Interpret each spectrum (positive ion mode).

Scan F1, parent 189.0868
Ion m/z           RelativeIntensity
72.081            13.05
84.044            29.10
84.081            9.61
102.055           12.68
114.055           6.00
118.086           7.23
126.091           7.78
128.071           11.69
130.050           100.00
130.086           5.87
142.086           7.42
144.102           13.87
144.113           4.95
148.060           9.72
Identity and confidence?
[M+H]+ of C7H12N2O4; best candidate, uncertain: Aceglutamide, CC(=O)NC(CCC(N)=O)C(=O)O. The call may need more than this one scan. Confidence 0.54. Observed at 0.4 min.
Structure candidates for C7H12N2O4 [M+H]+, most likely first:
- Aceglutamide, CC(=O)NC(CCC(N)=O)C(=O)O 54%
- other 46%
Peaks:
- 72.081: C4H10N+
- 84.044: C4H6NO+
- 84.081: C5H10N+
- 102.055: C4H8NO2+ (loss of C3H5NO2)
- 114.055: C5H8NO2+ (loss of C2H5NO2)
- 118.086: C5H12NO2+ (loss of C2HNO2)
- 128.071: C6H10NO2+ (loss of CH3NO2)
- 130.050: C5H8NO3+ (loss of C2H5NO)
- 130.086: C6H12NO2+ (loss of CHNO2)
- 148.060: C5H10NO4+ (loss of C2H3N)

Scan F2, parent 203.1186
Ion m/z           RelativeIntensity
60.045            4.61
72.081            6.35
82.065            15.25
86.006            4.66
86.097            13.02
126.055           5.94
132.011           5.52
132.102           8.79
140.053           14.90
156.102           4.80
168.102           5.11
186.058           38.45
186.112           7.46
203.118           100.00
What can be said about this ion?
Fragments with one fitting formula: 82.065 C5H8N+. Observed at 0.8 min.

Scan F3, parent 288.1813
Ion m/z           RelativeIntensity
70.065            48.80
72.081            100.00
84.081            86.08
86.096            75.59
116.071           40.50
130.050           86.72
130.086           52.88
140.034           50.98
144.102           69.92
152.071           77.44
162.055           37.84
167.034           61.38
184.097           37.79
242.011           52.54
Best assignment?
Likely formula C14H25NO5 ([M+H]+, ion C14H26NO5+). Class: Carboxylic acids and derivatives. Confidence 0.86. Observed at 1.3 min.
Peaks:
- 70.065: C4H8N+
- 72.081: C4H10N+
- 84.081: C5H10N+
- 86.096: C5H12N+
- 116.071: C5H10NO2+
- 130.050: C5H8NO3+
- 130.086: C6H12NO2+
- 140.034: C6H6NO3+
- 144.102: C7H14NO2+
- 152.071: C8H10NO2+
- 184.097: C9H14NO3+

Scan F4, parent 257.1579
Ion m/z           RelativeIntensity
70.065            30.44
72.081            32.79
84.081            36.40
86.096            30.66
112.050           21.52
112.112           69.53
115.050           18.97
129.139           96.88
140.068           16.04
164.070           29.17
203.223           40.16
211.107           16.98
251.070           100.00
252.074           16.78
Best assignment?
Fragments with one fitting formula: 129.139 C7H17N2+, 86.096 C5H12N+, 84.081 C5H10N+, 72.081 C4H10N+, 70.065 C4H8N+. Often a marker: 86.096 (leucine or isoleucine immonium), 84.081 (lysine or pipecolate immonium), 70.065 (proline immonium); isomers are possible. Observed at 1.4 min.

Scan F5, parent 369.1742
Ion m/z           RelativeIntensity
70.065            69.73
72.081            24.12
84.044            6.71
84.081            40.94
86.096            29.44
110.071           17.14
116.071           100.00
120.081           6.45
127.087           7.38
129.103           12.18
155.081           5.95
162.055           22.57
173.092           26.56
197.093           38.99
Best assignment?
Likely formula C16H24N4O6 ([M+H]+, ion C16H25N4O6+). Confidence 0.83. Observed at 1.4 min.
Peaks:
- 70.065: C4H8N+
- 72.081: C4H10N+
- 84.044: C4H6NO+
- 84.081: C5H10N+
- 86.096: C5H12N+
- 110.071: C5H8N3+
- 116.071: C5H10NO2+
- 120.081: C8H10N+
- 127.087: C6H11N2O+
- 129.103: C6H13N2O+
- 155.081: C7H11N2O2+
- 162.055: C9H8NO2+
- 173.092: C7H13N2O3+
- 197.093: C9H13N2O3+

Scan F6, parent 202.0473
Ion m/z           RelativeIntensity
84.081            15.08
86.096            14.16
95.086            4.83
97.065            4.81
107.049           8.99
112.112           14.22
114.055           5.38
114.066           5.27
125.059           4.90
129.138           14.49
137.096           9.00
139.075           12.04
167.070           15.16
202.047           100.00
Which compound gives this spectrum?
Fragments with one fitting formula: 114.055 C5H8NO2+. Observed at 1.5 min.

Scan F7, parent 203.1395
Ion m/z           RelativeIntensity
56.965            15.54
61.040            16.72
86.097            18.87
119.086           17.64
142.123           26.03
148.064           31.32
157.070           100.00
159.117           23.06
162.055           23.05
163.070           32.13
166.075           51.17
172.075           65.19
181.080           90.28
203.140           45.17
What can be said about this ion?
Best ion formula, uncertain: C9H19N2O3+. The call may need more than this one scan. Much of the strong signal is not assigned to this ion. Observed at 1.9 min.

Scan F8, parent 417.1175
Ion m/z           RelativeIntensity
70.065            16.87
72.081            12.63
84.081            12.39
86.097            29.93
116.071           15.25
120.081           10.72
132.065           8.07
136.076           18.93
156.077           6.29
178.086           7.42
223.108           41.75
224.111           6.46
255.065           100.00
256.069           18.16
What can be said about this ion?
Mass differences fit C6H10O5 to 255.065. Fragments with one fitting formula: 132.065 C5H10NO3+, 120.081 C8H10N+, 116.071 C5H10NO2+, 86.097 C5H12N+, 84.081 C5H10N+, 72.081 C4H10N+, 70.065 C4H8N+. Often a marker: 86.097 (leucine or isoleucine immonium), 70.065 (proline immonium); isomers are possible. Observed at 2.2 min.

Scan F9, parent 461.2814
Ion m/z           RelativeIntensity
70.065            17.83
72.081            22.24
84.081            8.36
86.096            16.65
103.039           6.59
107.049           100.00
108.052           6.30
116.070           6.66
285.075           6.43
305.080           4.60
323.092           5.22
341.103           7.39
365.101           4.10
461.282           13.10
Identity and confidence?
Fragments with one fitting formula: 116.070 C5H10NO2+, 103.039 C4H7O3+, 86.096 C5H12N+, 84.081 C5H10N+, 72.081 C4H10N+, 70.065 C4H8N+. Often a marker: 86.096 (leucine or isoleucine immonium), 70.065 (proline immonium); isomers are possible. Observed at 2.3 min.

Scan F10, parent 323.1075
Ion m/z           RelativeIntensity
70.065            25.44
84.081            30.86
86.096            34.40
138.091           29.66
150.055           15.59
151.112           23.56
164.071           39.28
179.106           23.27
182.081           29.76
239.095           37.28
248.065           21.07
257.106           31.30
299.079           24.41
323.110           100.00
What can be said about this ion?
Fragments with one fitting formula: 86.096 C5H12N+, 84.081 C5H10N+, 70.065 C4H8N+. Often a marker: 86.096 (leucine or isoleucine immonium), 84.081 (lysine or pipecolate immonium), 70.065 (proline immonium); isomers are possible. Observed at 2.3 min.

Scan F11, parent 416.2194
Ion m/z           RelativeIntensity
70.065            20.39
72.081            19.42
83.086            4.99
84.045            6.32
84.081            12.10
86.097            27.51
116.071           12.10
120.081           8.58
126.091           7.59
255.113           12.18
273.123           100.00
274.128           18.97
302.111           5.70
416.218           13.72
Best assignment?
Fragments with one fitting formula: 120.081 C8H10N+, 116.071 C5H10NO2+, 86.097 C5H12N+, 84.081 C5H10N+, 84.045 C4H6NO+, 72.081 C4H10N+, 70.065 C4H8N+. Often a marker: 86.097 (leucine or isoleucine immonium), 70.065 (proline immonium); isomers are possible. Observed at 2.5 min.

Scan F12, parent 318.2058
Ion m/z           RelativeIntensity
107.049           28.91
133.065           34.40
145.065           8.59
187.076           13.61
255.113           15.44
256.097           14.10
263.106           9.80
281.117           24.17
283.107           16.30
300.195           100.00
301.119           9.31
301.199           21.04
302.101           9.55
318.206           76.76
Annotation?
Best ion formula, uncertain: C19H28NO3+. Confidence 0.62. Observed at 2.7 min.
Peaks:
- 107.049: C7H7O+
- 133.065: C9H9O+
- 145.065: C10H9O+
- 187.076: C12H11O2+
- 300.195: C19H26NO2+ (loss of H2O)
- 318.206: precursor

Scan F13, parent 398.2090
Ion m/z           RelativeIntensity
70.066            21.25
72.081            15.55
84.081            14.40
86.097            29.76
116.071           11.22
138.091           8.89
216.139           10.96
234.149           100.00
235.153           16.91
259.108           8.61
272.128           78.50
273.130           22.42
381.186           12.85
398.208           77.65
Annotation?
Candidate ion formulas, none certain: C19H32N3O4S+ (96% of fragment height); C22H28N3O4+ (90% of fragment height). The first would be C19H31N3O4S as [M+H]+. Under C19H32N3O4S+: assigned ions: 381.186 C19H29N2O4S+, 272.128 C16H18NO3+, 234.149 C14H20NO2+, 216.139 C14H18NO+, 138.091 C8H12NO+, 116.071 C5H10NO2+, 86.097 C5H12N+, 84.081 C5H10N+, 72.081 C4H10N+, 70.066 C4H8N+. Observed at 2.8 min.

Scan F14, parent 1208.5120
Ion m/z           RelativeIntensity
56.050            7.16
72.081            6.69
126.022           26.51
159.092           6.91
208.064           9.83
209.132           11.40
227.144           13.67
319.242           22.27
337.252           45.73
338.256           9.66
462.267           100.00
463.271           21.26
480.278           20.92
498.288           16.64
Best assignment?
Fragments with one fitting formula: 159.092 C10H11N2+, 72.081 C4H10N+, 56.050 C3H6N+. Observed at 3.1 min.

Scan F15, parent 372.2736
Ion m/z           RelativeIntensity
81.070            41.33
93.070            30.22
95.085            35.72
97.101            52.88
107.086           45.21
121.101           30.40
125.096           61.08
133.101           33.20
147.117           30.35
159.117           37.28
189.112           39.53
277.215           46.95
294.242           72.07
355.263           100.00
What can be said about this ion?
Composition C20H38NO5+; not identified further. Confidence 0.98. Observed at 3.5 min.
Peaks:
- 81.070: C6H9+
- 93.070: C7H9+
- 95.085: C7H11+
- 97.101: C7H13+
- 107.086: C8H11+
- 125.096: C8H13O+
- 133.101: C10H13+
- 147.117: C11H15+
- 159.117: C12H15+
- 189.112: C9H17O4+
- 277.215: C18H29O2+ (loss of C2H9NO3)
- 294.242: C18H32NO2+ (loss of C2H6O3)

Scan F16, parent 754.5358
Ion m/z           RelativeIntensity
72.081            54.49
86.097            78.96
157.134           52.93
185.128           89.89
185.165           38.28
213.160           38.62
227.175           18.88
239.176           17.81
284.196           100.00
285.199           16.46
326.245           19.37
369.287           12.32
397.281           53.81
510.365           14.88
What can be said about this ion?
Fragments with one fitting formula: 86.097 C5H12N+, 72.081 C4H10N+. Often a marker: 86.097 (leucine or isoleucine immonium); isomers are possible. Observed at 4.1 min.

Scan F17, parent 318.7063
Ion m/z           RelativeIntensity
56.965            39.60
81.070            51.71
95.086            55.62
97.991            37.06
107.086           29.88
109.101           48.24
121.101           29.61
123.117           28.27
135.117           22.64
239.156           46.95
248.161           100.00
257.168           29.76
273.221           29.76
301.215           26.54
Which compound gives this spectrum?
Fragments with one fitting formula: 109.101 C8H13+, 107.086 C8H11+, 95.086 C7H11+, 81.070 C6H9+. Observed at 4.6 min.

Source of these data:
Organism: Mus musculus
Acquired on: Q Exactive
Study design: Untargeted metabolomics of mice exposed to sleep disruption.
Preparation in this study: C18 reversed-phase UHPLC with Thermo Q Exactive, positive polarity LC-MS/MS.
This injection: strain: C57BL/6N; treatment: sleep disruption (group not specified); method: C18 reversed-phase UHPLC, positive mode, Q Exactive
Study: ONR MouseStudy
Tags: Sleep disruption
